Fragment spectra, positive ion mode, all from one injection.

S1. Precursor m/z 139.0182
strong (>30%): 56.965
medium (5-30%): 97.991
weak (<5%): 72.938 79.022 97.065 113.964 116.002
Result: Likely calcium adduct ion: CaC4H7N2O+. This scan alone may not settle the call. Confidence 0.91. Elutes at 7.4 min.

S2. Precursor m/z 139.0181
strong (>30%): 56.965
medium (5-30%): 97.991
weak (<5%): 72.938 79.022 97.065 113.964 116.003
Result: Likely calcium adduct ion: CaC4H7N2O+. Confidence 0.92. Elutes at 7.5 min.

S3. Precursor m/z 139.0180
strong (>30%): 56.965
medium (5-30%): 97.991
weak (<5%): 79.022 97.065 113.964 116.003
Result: Likely calcium adduct ion: CaC4H7N2O+. This scan alone may not settle the call. Confidence 0.90. Elutes at 7.8 min.

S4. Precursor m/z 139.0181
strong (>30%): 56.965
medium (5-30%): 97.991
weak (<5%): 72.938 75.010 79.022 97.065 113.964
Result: Likely calcium adduct ion: CaC4H7N2O+. Confidence 0.92. Elutes at 7.9 min.

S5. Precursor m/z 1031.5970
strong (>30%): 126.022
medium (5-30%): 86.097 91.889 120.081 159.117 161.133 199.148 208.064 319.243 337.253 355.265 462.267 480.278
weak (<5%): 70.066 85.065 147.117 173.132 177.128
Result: The ion is C52H91N2O14S2+. This scan alone may not settle the call. Confidence 0.92. Elutes at 8.0 min.
Candidates for C26H45NO7S [2M+H]+, with the chance of each: taurohyocholic acid, CC(CCC(=O)NCCS(=O)(=O)O)C1CCC2C3C(O)C(O)C4CC(O)CCC4(C)C3CCC12C: 30% | none of these: 70%
Annotated peaks: 86.097: C5H12N+ | 120.081: C8H10N+ | 126.022: C2H8NO3S+ | 159.117: C12H15+ | 161.133: C12H17+ | 173.132: C13H17+ | 199.148: C15H19+ | 208.064: C7H14NO4S+ | 355.265: C24H35O2+ | 462.267: C26H40NO4S+ | 480.278: C26H42NO5S+

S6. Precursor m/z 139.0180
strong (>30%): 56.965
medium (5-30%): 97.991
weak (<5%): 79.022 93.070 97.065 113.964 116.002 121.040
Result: Likely calcium adduct ion: CaC4H7N2O+. Confidence 0.92. Elutes at 8.2 min.

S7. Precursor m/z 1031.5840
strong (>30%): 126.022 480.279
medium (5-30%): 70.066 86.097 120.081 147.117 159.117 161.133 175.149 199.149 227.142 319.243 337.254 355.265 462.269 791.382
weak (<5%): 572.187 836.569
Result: Formula: undetermined. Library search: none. Elutes at 8.2 min.

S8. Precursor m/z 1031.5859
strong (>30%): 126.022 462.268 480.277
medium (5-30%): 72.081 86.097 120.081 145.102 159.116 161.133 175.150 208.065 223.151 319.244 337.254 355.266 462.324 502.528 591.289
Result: Formula: undetermined. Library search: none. Elutes at 8.2 min.

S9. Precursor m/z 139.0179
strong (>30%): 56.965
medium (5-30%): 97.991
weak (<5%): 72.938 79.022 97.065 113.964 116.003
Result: Likely calcium adduct ion: CaC4H7N2O+. This scan alone may not settle the call. Confidence 0.90. Elutes at 8.3 min.

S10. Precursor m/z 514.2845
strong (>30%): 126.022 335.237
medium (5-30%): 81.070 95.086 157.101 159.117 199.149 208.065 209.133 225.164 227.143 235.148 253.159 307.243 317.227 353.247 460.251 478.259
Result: [M+H]+ of C26H43NO7S; best candidate, uncertain: 7-oxo-taurodeoxycholate, CC(CCC(=O)NCCS(=O)(=O)O)C1CCC2C3C(=O)CC4CC(O)CCC4(C)C3CC(O)C12C. Confidence 0.53. Elutes at 8.4 min.
Candidates for C26H43NO7S [M+H]+, with the chance of each: 7-oxo-taurodeoxycholate, CC(CCC(=O)NCCS(=O)(=O)O)C1CCC2C3C(=O)CC4CC(O)CCC4(C)C3CC(O)C12C: 53% | none of these: 47%
Annotated peaks: 81.070: C6H9+ | 95.086: C7H11+ | 126.022: C2H8NO3S+ | 157.101: C12H13+ | 159.117: C12H15+ | 199.149: C15H19+ | 208.065: C7H14NO4S+ | 209.133: C16H17+ | 225.164: C17H21+ | 227.143: C16H19O+ | 235.148: C18H19+ | 253.159: C18H21O+ | 307.243: C23H31+ | 317.227: C24H29+ | 335.237: C24H31O+ | 353.247: C24H33O2+ | 460.251: C26H38NO4S+

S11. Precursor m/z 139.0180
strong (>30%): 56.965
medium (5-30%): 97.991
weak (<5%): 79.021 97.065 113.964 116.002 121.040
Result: Likely calcium adduct ion: CaC4H7N2O+. This scan alone may not settle the call. Confidence 0.90. Elutes at 8.6 min.

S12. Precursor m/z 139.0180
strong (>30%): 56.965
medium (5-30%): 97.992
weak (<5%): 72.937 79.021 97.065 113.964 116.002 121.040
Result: Likely calcium adduct ion: CaC4H7N2O+. This scan alone may not settle the call. Confidence 0.90. Elutes at 8.7 min.

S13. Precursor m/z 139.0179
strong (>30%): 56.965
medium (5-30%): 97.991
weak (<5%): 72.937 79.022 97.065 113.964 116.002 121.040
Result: Likely calcium adduct ion: CaC4H7N2O+. Confidence 0.92. Elutes at 8.8 min.

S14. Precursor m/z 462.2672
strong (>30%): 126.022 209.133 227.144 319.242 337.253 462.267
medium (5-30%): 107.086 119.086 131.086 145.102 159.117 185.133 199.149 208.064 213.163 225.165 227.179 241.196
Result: Best ion formula, uncertain: C26H40NO4S+. Confidence 0.64. Elutes at 8.8 min.
Annotated peaks: 107.086: C8H11+ | 119.086: C9H11+ | 126.022: C2H8NO3S+ | 131.086: C10H11+ | 145.102: C11H13+ | 159.117: C12H15+ | 185.133: C14H17+ | 199.149: C15H19+ | 208.064: C7H14NO4S+ | 209.133: C16H17+ | 213.163: C16H21+ | 225.165: C17H21+ | 227.144: C16H19O+ | 241.196: C18H25+ | 319.242: C24H31+ | 337.253: C24H33O+ | 462.267: C26H40NO4S+ precursor

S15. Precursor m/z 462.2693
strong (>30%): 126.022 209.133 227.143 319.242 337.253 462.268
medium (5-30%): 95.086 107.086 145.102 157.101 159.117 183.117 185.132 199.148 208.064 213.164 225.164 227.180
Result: Best ion formula, uncertain: C26H40NO4S+. Confidence 0.64. Elutes at 8.8 min.
Annotated peaks: 95.086: C7H11+ | 107.086: C8H11+ | 126.022: C2H8NO3S+ | 145.102: C11H13+ | 157.101: C12H13+ | 159.117: C12H15+ | 183.117: C14H15+ | 185.132: C14H17+ | 199.148: C15H19+ | 208.064: C7H14NO4S+ | 209.133: C16H17+ | 213.164: C16H21+ | 225.164: C17H21+ | 227.143: C16H19O+ | 227.180: C17H23+ | 319.242: C24H31+ | 337.253: C24H33O+ | 462.268: C26H40NO4S+ precursor

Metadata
Organism: Mus musculus
Instrument: Q Exactive
Study design: Functional metabolomics screen for NQO1 substrates using pull-down assays of recombinant NQO1 with mouse liver extracts. Runs include pull-downs, control pull-downs, blanks and pooled QC samples.
Preparation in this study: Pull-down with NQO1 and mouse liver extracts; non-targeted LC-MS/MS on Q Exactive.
Material: liver extract
Study: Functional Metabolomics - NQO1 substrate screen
